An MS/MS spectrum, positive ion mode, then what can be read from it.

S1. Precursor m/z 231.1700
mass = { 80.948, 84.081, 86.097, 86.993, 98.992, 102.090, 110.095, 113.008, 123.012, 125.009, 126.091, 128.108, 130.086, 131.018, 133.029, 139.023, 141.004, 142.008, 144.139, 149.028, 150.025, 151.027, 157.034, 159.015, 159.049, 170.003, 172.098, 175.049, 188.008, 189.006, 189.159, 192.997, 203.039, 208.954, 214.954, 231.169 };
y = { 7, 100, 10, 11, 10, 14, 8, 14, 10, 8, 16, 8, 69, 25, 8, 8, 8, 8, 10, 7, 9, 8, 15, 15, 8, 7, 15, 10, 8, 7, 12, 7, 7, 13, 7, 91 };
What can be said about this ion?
Best ion formula, uncertain: C11H23N2O3+. Class: Carboxylic acids and derivatives. Retention 18 s.
Annotated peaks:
  84.081 C5H10N+ (C6H13NO3 lost)
  86.097 C5H12N+ (C6H11NO3 lost)
  102.090 C5H12NO+ (C6H11NO2 lost)
  126.091 C7H12NO+ (C4H11NO2 lost)
  128.108 C7H14NO+ (C4H9NO2 lost)
  130.086 C6H12NO2+ (C5H11NO lost)
  144.139 C8H18NO+ (C3H5NO2 lost)
  172.098 C8H14NO3+ (C3H9N lost)
  189.159 C9H21N2O2+ (C2H2O lost)
  231.169 precursor

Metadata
Source given for the study: fish gut microbiome
Acquired on: maXis
Method: maXis LC-MS/MS
Material: gut microbiome culture with seaweed
Project: Seaweed Digestion Cultures
Tags: fish, seaweed, metabolomics
